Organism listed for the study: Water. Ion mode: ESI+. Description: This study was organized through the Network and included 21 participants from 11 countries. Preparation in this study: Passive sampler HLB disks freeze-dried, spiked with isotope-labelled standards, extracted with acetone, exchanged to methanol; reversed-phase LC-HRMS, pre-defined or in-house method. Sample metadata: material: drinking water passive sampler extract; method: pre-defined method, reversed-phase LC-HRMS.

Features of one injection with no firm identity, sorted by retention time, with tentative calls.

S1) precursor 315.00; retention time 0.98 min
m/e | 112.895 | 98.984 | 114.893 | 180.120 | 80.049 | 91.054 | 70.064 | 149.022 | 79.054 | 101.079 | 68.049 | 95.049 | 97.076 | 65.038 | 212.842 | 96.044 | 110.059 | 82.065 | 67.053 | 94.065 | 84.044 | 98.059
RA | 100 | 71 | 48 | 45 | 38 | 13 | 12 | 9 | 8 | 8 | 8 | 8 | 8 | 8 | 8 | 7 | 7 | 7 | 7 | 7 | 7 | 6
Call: Reads as inorganic or metal-containing ion. A better scan would help confirm this. Estimated probability 0.78.

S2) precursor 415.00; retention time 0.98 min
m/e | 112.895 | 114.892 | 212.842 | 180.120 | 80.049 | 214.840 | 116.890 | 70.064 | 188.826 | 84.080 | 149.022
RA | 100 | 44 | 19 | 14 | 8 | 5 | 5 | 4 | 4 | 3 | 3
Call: Reads as inorganic or metal-containing ion. A better scan would help confirm this. Estimated probability 0.78.

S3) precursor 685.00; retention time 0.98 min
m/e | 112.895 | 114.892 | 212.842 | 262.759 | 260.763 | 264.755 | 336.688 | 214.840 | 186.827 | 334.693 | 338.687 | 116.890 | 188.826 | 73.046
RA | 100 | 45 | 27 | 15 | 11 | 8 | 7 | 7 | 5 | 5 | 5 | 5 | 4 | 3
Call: Reads as inorganic or metal-containing ion. Estimated probability 0.80.

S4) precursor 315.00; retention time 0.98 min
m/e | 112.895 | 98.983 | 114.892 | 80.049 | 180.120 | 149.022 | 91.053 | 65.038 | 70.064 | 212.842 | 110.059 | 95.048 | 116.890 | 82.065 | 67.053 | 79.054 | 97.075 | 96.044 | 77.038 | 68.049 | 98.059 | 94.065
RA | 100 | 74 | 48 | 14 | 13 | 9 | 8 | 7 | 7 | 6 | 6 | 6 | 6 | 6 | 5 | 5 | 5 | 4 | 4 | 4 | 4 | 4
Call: Reads as inorganic or metal-containing ion. A better scan would help confirm this. Estimated probability 0.78.

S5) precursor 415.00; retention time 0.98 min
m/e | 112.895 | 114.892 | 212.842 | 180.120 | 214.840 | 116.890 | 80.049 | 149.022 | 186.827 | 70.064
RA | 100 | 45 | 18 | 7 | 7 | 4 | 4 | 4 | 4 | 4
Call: Reads as inorganic or metal-containing ion. Estimated probability 0.80.

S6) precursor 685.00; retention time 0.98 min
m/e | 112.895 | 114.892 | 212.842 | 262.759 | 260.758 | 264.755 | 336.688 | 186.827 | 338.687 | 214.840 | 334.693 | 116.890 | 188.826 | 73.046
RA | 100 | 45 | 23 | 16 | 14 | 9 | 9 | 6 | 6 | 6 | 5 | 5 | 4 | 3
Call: Reads as inorganic or metal-containing ion. Estimated probability 0.80.

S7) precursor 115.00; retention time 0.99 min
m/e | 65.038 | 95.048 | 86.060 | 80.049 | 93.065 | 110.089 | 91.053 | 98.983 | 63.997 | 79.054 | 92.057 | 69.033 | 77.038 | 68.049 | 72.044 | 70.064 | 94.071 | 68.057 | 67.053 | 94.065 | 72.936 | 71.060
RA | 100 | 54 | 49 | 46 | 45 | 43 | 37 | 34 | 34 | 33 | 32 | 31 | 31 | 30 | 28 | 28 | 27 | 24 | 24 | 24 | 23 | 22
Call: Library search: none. Formula: undetermined.

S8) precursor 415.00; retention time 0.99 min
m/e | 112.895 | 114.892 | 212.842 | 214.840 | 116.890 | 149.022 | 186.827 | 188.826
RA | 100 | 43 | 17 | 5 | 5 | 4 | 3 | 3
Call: Reads as inorganic or metal-containing ion. Estimated probability 0.80.

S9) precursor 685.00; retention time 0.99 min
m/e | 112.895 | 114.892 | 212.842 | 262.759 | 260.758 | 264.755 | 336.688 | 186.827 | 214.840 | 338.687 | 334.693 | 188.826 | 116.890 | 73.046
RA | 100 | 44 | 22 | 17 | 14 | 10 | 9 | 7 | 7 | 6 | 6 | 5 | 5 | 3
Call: Reads as inorganic or metal-containing ion. Estimated probability 0.80.

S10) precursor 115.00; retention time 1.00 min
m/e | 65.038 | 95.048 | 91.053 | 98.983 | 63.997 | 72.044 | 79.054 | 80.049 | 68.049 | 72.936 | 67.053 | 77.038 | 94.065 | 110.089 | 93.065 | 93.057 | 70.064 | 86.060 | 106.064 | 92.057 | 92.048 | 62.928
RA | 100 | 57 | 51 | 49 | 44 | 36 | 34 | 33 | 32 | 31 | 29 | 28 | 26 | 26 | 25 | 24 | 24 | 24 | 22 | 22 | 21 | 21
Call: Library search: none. Formula: undetermined.

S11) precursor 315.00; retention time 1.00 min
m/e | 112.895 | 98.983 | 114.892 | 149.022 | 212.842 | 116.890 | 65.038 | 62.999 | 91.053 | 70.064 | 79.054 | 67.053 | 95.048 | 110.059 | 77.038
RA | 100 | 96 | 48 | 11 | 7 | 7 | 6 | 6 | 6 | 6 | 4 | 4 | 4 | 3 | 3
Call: Reads as inorganic or metal-containing ion. Estimated probability 0.80.

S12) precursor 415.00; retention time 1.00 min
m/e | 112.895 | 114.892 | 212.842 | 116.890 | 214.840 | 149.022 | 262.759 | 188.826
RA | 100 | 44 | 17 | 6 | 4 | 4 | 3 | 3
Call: Reads as inorganic or metal-containing ion. Estimated probability 0.80.

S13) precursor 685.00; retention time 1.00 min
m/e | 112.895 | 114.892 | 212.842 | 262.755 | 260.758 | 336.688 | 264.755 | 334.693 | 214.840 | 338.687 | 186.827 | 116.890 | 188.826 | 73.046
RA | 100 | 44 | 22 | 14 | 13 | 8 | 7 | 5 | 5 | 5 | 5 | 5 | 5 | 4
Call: Reads as inorganic or metal-containing ion. Estimated probability 0.80.

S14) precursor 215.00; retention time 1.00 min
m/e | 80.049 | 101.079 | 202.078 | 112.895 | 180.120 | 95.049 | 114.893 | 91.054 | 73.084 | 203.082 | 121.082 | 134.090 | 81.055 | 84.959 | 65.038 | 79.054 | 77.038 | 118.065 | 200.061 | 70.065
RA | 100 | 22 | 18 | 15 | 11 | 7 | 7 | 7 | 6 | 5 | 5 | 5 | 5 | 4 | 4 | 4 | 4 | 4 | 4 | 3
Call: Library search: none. Formula: undetermined. Fragments with one fitting formula: 95.049 C6H7O+, 91.054 C7H7+.

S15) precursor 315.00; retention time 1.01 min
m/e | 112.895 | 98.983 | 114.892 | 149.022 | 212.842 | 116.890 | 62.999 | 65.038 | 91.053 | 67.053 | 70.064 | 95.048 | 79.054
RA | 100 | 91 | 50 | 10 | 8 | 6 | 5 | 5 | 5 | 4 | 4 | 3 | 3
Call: Reads as inorganic or metal-containing ion. Estimated probability 0.80.

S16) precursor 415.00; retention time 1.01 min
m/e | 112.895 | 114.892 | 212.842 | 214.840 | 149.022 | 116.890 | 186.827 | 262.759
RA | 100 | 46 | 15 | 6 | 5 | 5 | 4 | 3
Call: Reads as inorganic or metal-containing ion. Estimated probability 0.80.

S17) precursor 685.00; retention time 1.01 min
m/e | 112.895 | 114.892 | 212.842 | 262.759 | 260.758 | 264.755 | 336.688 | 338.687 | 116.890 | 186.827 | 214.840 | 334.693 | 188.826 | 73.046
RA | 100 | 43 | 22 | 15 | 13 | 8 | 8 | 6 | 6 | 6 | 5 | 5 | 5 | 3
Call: Reads as inorganic or metal-containing ion. Estimated probability 0.80.

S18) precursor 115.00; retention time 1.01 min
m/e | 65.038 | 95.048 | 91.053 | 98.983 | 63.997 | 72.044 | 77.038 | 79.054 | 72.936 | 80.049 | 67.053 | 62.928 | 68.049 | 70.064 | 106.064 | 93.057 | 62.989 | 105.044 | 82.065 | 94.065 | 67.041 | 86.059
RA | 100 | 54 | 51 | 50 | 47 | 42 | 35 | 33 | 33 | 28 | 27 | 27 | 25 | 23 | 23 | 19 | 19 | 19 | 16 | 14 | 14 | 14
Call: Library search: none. Formula: undetermined.

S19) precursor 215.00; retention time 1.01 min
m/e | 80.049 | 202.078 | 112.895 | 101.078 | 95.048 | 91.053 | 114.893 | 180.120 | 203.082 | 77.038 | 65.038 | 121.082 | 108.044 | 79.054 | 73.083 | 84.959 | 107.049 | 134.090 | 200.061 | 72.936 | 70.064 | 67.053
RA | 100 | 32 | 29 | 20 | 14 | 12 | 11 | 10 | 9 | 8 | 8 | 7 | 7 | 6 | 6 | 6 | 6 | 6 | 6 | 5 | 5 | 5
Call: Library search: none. Formula: undetermined. Fragments with one fitting formula: 107.049 C7H7O+, 65.038 C5H5+.

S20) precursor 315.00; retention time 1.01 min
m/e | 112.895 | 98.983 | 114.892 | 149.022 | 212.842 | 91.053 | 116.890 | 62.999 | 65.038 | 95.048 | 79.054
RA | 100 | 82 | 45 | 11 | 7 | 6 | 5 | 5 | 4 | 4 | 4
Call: Reads as inorganic or metal-containing ion. Estimated probability 0.80.

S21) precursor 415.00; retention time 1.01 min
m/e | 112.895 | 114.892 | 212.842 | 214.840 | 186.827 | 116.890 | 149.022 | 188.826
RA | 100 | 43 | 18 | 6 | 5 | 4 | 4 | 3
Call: Reads as inorganic or metal-containing ion. Estimated probability 0.80.

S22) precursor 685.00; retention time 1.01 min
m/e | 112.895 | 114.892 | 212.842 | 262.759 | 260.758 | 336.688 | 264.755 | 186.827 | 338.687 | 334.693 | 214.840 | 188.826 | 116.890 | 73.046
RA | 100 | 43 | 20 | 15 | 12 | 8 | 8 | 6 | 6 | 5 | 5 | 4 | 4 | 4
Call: Reads as inorganic or metal-containing ion. Estimated probability 0.80.
